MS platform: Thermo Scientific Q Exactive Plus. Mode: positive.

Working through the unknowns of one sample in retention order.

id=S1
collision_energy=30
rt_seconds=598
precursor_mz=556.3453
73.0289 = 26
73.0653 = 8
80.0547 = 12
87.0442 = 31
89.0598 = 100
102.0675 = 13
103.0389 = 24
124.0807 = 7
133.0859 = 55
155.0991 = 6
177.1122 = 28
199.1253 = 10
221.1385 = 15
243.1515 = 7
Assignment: By mass alone: 103.0389 C4H7O3+, 89.0598 C4H9O2+, 87.0442 C4H7O2+, 73.0653 C4H9O+, 73.0289 C3H5O2+. The spectrum may be mixed.

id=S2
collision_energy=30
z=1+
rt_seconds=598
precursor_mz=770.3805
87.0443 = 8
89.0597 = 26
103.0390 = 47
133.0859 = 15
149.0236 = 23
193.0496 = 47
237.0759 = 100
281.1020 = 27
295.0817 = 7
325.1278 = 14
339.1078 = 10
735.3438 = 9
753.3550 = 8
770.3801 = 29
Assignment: By mass alone: 103.0390 C4H7O3+, 89.0597 C4H9O2+, 87.0443 C4H7O2+.

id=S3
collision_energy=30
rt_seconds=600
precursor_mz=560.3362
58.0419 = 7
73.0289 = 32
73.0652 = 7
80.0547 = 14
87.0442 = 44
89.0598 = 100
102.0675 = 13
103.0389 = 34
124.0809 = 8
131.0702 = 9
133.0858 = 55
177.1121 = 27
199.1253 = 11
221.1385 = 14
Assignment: By mass alone: 131.0702 C6H11O3+, 103.0389 C4H7O3+, 89.0598 C4H9O2+, 87.0442 C4H7O2+, 73.0652 C4H9O+, 73.0289 C3H5O2+. Ranked ion formulas (unconfirmed): C28H51NO8P+ 0.19. The spectrum may be mixed.

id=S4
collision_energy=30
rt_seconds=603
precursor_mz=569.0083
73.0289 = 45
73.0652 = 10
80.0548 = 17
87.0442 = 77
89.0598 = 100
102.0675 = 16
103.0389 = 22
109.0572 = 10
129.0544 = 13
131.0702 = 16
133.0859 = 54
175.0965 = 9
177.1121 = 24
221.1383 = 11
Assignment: By mass alone: 131.0702 C6H11O3+, 129.0544 C6H9O3+, 103.0389 C4H7O3+, 89.0598 C4H9O2+, 87.0442 C4H7O2+, 73.0652 C4H9O+, 73.0289 C3H5O2+. The spectrum may be mixed.

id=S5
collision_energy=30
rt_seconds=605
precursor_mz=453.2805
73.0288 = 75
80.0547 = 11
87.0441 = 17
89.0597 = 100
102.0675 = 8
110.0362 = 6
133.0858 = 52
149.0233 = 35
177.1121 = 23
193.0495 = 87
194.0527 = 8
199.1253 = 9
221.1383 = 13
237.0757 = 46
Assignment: By mass alone: 89.0597 C4H9O2+, 87.0441 C4H7O2+, 73.0288 C3H5O2+. The spectrum may be mixed.

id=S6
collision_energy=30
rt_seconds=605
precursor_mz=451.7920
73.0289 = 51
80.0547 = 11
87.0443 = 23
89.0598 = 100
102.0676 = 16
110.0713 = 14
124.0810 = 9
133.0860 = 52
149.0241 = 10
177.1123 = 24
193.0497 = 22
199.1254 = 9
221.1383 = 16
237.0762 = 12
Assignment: By mass alone: 110.0713 C5H8N3+, 89.0598 C4H9O2+, 87.0443 C4H7O2+, 73.0289 C3H5O2+. The spectrum may be mixed.

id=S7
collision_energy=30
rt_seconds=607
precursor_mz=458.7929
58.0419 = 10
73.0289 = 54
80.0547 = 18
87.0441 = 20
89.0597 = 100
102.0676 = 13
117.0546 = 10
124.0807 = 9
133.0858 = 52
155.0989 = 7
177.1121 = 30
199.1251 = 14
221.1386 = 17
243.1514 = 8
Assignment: By mass alone: 117.0546 C5H9O3+, 89.0597 C4H9O2+, 87.0441 C4H7O2+, 73.0289 C3H5O2+. The spectrum may be mixed.

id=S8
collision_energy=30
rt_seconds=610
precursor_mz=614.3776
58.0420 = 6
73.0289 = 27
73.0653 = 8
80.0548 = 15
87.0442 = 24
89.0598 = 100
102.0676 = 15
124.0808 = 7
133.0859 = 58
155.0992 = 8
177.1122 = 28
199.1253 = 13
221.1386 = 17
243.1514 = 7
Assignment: By mass alone: 89.0598 C4H9O2+, 87.0442 C4H7O2+, 73.0653 C4H9O+, 73.0289 C3H5O2+. The spectrum may be mixed.

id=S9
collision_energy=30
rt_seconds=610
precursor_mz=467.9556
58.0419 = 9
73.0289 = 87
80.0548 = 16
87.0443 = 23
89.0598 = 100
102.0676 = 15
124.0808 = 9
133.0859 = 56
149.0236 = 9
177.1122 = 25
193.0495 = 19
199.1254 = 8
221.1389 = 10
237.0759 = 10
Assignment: By mass alone: 89.0598 C4H9O2+, 87.0443 C4H7O2+, 73.0289 C3H5O2+. The spectrum may be mixed.

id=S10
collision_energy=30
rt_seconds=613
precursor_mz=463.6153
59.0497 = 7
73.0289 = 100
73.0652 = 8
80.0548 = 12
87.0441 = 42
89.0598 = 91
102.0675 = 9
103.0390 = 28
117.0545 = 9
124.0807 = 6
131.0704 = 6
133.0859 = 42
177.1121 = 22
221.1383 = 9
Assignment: By mass alone: 131.0704 C6H11O3+, 117.0545 C5H9O3+, 103.0390 C4H7O3+, 89.0598 C4H9O2+, 87.0441 C4H7O2+, 73.0652 C4H9O+, 73.0289 C3H5O2+, 59.0497 C3H7O+. The spectrum may be mixed.

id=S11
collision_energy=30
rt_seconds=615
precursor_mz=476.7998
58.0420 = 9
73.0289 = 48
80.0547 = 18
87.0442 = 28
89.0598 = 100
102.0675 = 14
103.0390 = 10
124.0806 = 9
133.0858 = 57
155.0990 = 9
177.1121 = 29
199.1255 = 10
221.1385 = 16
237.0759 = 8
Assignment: By mass alone: 103.0390 C4H7O3+, 89.0598 C4H9O2+, 87.0442 C4H7O2+, 73.0289 C3H5O2+. The spectrum may be mixed.

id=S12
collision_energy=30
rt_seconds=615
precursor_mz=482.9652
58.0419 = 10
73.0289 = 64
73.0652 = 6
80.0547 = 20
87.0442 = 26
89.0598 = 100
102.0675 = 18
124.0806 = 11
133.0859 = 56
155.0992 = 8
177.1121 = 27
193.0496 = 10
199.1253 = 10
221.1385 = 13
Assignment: By mass alone: 89.0598 C4H9O2+, 87.0442 C4H7O2+, 73.0652 C4H9O+, 73.0289 C3H5O2+. The spectrum may be mixed.

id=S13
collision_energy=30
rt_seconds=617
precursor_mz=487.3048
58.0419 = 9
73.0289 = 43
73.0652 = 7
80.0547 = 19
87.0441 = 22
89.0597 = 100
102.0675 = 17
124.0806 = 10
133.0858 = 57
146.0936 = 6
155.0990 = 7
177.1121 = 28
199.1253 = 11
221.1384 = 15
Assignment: By mass alone: 89.0597 C4H9O2+, 87.0441 C4H7O2+, 73.0652 C4H9O+, 73.0289 C3H5O2+. The spectrum may be mixed.

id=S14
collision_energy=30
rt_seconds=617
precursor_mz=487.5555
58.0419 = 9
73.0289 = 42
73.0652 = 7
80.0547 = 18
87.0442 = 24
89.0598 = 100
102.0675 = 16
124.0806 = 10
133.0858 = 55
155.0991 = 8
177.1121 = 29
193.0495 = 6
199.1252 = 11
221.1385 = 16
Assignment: By mass alone: 89.0598 C4H9O2+, 87.0442 C4H7O2+, 73.0652 C4H9O+, 73.0289 C3H5O2+. The spectrum may be mixed.

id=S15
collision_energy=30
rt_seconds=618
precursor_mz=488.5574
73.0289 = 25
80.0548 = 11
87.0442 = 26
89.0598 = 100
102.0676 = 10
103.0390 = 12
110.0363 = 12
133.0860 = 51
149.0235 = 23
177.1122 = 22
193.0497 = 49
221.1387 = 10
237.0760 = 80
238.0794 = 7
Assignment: By mass alone: 103.0390 C4H7O3+, 89.0598 C4H9O2+, 87.0442 C4H7O2+, 73.0289 C3H5O2+. The spectrum may be mixed.
